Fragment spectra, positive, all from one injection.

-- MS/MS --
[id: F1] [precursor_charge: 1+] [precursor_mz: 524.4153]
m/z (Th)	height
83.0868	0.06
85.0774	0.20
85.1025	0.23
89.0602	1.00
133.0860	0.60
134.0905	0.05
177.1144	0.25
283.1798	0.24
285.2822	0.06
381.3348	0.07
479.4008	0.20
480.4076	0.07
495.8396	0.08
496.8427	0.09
Fragments with one fitting formula: 89.0602 C4H9O2+. Commonly read as 89.0602 (polyethylene glycol unit), though other structures fit. Formula candidates: C27H58NO8+ 0.22. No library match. tR 5.9 min.

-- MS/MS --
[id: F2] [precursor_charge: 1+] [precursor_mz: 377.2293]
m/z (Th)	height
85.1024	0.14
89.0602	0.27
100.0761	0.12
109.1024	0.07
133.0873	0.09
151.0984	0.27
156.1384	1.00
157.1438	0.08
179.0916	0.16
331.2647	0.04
Fragments with one fitting formula: 109.1024 C8H13+, 89.0602 C4H9O2+. Commonly read as 89.0602 (polyethylene glycol unit), though other structures fit. No confident formula. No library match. tR 5.8 min.

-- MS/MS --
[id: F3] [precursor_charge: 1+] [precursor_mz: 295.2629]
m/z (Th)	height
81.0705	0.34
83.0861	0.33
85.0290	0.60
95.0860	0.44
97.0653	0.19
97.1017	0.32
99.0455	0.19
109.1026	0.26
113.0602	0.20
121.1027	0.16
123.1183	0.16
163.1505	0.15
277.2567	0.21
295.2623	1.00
Fragments with one fitting formula: 113.0602 C6H9O2+, 97.1017 C7H13+, 97.0653 C6H9O+, 95.0860 C7H11+, 85.0290 C4H5O2+, 83.0861 C6H11+, 81.0705 C6H9+. Formula candidates: C19H35O2+ 0.32. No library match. tR 5.8 min.

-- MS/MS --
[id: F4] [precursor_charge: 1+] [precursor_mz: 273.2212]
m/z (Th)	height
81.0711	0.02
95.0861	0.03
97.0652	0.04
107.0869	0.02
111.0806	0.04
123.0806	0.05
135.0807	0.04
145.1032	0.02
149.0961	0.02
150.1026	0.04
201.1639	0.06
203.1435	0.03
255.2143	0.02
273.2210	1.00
Tentative composition C19H29O+. This scan alone may not settle the call. tR 5.9 min.
Peak assignments: m/z 273.2210 precursor | m/z 203.1435 C14H19O+ (loss of C5H10) | m/z 201.1639 C15H21+ (loss of C4H8O) | m/z 149.0961 C10H13O+ (loss of C9H16) | m/z 135.0807 C9H11O+ (loss of C10H18) | m/z 123.0806 C8H11O+ (loss of C11H18) | m/z 111.0806 C7H11O+ (loss of C12H18) | m/z 97.0652 C6H9O+ (loss of C13H20) | m/z 95.0861 C7H11+ (loss of C12H18O) | m/z 81.0711 C6H9+ (loss of C13H20O)

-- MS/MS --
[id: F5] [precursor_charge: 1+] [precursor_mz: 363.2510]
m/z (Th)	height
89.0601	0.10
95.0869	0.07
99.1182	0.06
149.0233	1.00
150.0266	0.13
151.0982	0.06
[M+H]+ of C22H34O4; a weak lead is Diheptyl phthalate, CCCCCCCOC(=O)c1ccccc1C(=O)OCCCCCCC or something close to it. Class: Benzene and substituted derivatives. tR 5.9 min.
Structure candidates for C22H34O4 [M+H]+, most likely first: Diisoheptyl phthalate, CC(C)CCCCOC(=O)c1ccccc1C(=O)OCCCCC(C)C (0.08) | Diheptyl phthalate, CCCCCCCOC(=O)c1ccccc1C(=O)OCCCCCCC (0.05) | other (0.87)
Peak assignments: m/z 149.0233 C8H5O3+

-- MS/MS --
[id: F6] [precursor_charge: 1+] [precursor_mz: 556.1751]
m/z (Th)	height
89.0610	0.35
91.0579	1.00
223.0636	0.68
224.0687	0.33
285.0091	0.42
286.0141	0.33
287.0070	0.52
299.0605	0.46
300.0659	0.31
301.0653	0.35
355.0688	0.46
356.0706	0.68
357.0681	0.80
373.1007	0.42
No confident formula. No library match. tR 5.8 min.

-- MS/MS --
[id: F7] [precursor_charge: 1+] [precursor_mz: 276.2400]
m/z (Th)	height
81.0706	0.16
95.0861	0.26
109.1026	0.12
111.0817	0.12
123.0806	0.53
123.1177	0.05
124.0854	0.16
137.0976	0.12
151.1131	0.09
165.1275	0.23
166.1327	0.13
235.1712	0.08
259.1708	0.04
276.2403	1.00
Fragments with one fitting formula: 123.1177 C9H15+, 95.0861 C7H11+, 81.0706 C6H9+. No confident formula. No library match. tR 5.8 min.

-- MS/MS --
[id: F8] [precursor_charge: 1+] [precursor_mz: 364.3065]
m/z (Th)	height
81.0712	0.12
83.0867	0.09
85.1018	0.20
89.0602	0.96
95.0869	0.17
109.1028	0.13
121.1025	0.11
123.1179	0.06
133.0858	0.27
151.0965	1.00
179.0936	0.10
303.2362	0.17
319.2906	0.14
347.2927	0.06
Tentative composition C19H42NO5+. Another ion of the same compound would help confirm this. tR 5.7 min.
Peak assignments: m/z 151.0965 C6H15O4+ | m/z 123.1179 C9H15+ | m/z 121.1025 C9H13+ | m/z 85.1018 C6H13+ | m/z 83.0867 C6H11+

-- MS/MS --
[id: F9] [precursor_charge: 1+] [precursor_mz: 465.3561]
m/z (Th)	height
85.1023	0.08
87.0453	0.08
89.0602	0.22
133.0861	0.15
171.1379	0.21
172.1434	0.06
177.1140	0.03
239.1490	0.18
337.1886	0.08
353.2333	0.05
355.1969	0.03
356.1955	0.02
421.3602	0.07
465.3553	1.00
Fragments with one fitting formula: 89.0602 C4H9O2+, 85.1023 C6H13+. Commonly read as 89.0602 (polyethylene glycol unit), though other structures fit. No confident formula. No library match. tR 5.7 min.

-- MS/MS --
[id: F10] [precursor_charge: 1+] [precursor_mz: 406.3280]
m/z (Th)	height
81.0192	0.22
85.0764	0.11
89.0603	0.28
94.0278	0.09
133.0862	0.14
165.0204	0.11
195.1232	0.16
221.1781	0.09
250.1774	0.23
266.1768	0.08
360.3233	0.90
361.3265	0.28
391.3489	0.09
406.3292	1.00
C23H45NNaO3+; most likely C23H45NO3 as [M+Na]+. No structure assigned. Another ion of the same compound would help confirm this. tR 5.8 min.
Peak assignments: m/z 406.3292 precursor | m/z 360.3233 C22H43NNaO+ (loss of CH2O2) | m/z 250.1774 C13H25NNaO2+ (loss of C10H20O) | m/z 221.1781 C14H23NO+•

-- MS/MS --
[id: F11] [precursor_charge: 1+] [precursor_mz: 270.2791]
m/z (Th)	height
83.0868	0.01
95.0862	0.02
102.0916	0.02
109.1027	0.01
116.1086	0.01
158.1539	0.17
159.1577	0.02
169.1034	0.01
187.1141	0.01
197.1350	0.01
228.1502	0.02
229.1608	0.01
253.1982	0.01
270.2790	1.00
C17H36NO+; most likely C17H35NO as [M+H]+. No structure assigned. tR 5.7 min.
Structure candidates for C17H35NO [M+H]+, most likely first: N-octylnonanamide, CCCCCCCCNC(=O)CCCCCCCC (0.27) | 7-methyl-N-octyloctanamide, CCCCCCCCNC(=O)CCCCCC(C)C (0.04) | other (0.69)
Peak assignments: m/z 270.2790 precursor | m/z 158.1539 C9H20NO+ (loss of C8H16) | m/z 102.0916 C5H12NO+ (loss of C12H24) | m/z 95.0862 C7H11+ (loss of C10H25NO)

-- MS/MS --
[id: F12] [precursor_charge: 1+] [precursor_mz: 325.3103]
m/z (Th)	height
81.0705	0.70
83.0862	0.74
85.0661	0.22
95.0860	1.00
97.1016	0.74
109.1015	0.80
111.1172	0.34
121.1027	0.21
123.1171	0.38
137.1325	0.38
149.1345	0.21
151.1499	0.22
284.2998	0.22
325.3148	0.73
C21H41O2+; most likely C21H40O2 as [M+H]+. No structure assigned. tR 5.8 min.
Peak assignments: m/z 325.3148 precursor | m/z 137.1325 C10H17+ (loss of C11H24O2) | m/z 123.1171 C9H15+ | m/z 111.1172 C8H15+ | m/z 109.1015 C8H13+ | m/z 97.1016 C7H13+ | m/z 95.0860 C7H11+ | m/z 83.0862 C6H11+ | m/z 81.0705 C6H9+

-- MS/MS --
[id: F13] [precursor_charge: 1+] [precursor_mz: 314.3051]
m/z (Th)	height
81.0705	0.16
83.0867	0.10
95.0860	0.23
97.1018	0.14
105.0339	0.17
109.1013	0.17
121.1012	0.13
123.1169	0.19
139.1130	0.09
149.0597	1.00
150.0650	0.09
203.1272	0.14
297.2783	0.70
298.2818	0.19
The ion is C19H40NO2+. tR 5.7 min.
Peak assignments: m/z 297.2783 C19H37O2+ (loss of NH3) | m/z 139.1130 C9H15O+ (loss of C10H25NO) | m/z 123.1169 C9H15+ (loss of C10H25NO2) | m/z 121.1012 C9H13+ (loss of C10H27NO2) | m/z 109.1013 C8H13+ | m/z 97.1018 C7H13+ | m/z 95.0860 C7H11+ | m/z 83.0867 C6H11+ | m/z 81.0705 C6H9+

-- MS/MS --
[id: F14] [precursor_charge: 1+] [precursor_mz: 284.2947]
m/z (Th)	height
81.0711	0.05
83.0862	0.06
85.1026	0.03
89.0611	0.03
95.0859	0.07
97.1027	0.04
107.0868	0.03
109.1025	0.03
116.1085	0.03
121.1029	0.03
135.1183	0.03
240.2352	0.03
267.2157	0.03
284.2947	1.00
The ion is C18H38NO+. tR 5.8 min.

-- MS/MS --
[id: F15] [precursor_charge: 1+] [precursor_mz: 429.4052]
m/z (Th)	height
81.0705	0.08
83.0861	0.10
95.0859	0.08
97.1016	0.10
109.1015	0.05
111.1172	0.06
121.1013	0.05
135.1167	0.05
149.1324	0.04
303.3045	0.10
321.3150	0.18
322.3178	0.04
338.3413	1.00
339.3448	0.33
Neutral losses: C3H9NO2 to 338.3413. Fragments with one fitting formula: 121.1013 C9H13+, 111.1172 C8H15+, 109.1015 C8H13+, 97.1016 C7H13+, 95.0859 C7H11+, 83.0861 C6H11+, 81.0705 C6H9+. No confident formula. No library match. tR 5.9 min.

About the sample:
Source: Homo sapiens
MS platform: Q Exactive
Preparation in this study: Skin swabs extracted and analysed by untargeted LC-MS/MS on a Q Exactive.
Material: skin swab
Study: MS Person Group 2
Tags: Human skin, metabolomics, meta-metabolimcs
